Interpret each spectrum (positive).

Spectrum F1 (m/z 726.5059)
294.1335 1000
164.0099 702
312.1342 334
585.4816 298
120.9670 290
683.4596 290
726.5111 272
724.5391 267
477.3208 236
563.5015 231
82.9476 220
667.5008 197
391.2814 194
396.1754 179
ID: Tentatively the lipid PC 30:1 (C38H74NO8P, [M+Na]+). This ion alone may not settle the call. Elutes at 11.0 min.
Peak assignments: 585.4816: C36H66NaO4+ loss of C2H8NO4P; 667.5008: C37H73NaO6P+ loss of CHNO2; 683.4596: C36H69NaO8P+ loss of C2H5N; 726.5111: precursor

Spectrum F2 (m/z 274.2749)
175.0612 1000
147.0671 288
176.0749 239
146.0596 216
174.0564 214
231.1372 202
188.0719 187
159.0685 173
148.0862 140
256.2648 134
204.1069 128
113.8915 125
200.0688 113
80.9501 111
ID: Best ion formula, uncertain: C16H36NO2+. Much of the strong signal is not assigned to this ion. Elutes at 13.1 min.

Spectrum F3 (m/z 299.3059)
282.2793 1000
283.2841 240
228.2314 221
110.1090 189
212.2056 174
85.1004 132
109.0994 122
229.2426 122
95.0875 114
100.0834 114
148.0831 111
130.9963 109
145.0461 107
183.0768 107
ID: C18H39N2O+; most likely C18H38N2O as [M+H]+. No structure assigned. Elutes at 6.1 min.
Structure candidates for C18H38N2O [M+H]+, most likely first: 21% N-(4-aminobutyl)tetradecanamide, CCCCCCCCCCCCCC(=O)NCCCCN; 3% CCCCCCCCCCCCCCC(=O)NCCCN (in silico); 76% not listed
Peak assignments: 85.1004: C6H13+; 228.2314: C14H30NO+ loss of C4H9N; 282.2793: C18H36NO+ loss of NH3

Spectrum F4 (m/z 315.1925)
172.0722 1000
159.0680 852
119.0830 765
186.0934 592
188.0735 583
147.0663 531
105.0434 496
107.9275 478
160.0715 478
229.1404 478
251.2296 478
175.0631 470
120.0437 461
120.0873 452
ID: Best ion formula, uncertain: C18H28NaO3+. This ion alone may not settle the call. Elutes at 7.5 min.

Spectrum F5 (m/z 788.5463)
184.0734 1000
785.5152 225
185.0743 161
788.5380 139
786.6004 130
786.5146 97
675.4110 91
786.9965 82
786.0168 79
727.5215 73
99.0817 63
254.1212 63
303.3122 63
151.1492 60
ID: Best ion formula, uncertain: C42H79NO10P+. Likely class: Glycerophospholipids. Elutes at 10.4 min.
Peak assignments: 99.0817: C6H11O+; 151.1492: C11H19+; 184.0734: C5H15NO4P+; 788.5380: precursor

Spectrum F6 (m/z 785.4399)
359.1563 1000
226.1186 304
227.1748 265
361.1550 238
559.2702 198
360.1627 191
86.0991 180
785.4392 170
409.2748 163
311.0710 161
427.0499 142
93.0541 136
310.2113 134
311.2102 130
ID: Fragments with one fitting formula: 93.0541 C3H9O3+. No formula scored well. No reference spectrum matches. Elutes at 3.4 min.

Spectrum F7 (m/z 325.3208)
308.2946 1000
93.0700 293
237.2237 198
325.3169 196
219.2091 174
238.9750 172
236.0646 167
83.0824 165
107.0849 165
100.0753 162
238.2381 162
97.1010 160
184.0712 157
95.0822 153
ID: C20H41N2O+; most likely C20H40N2O as [M+H]+. No structure assigned. Much of the strong signal is not assigned to this ion. Elutes at 6.3 min.

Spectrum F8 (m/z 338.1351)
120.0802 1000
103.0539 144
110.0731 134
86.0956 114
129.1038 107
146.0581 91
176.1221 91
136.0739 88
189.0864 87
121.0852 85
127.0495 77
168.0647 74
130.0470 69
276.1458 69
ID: Fragments with one fitting formula: 86.0956 C5H12N+. No formula scored well. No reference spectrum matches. Elutes at 0.7 min.

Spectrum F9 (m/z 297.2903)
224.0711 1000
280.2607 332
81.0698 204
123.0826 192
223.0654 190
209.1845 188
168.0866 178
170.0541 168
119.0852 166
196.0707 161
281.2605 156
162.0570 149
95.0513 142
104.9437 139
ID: Best ion formula, uncertain: C18H37N2O+. Much of the strong signal is not assigned to this ion. Elutes at 5.7 min.

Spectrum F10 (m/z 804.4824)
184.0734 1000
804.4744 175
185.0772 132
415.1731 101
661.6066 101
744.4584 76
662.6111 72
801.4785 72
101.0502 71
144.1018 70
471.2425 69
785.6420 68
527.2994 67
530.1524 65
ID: Best ion formula, uncertain: C44H71NO10P+. Elutes at 9.4 min.
Peak assignments: 144.1018: C7H14NO2+; 184.0734: C5H15NO4P+; 744.4584: C42H67NO8P+ loss of C2H4O2; 804.4744: precursor

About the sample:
Study organism: Homo sapiens
Instrument: maXis
Preparation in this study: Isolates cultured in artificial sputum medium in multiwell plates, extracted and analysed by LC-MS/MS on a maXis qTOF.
Medium: artificial sputum medium
Material: culture
Data set: CF Strains ASM Media
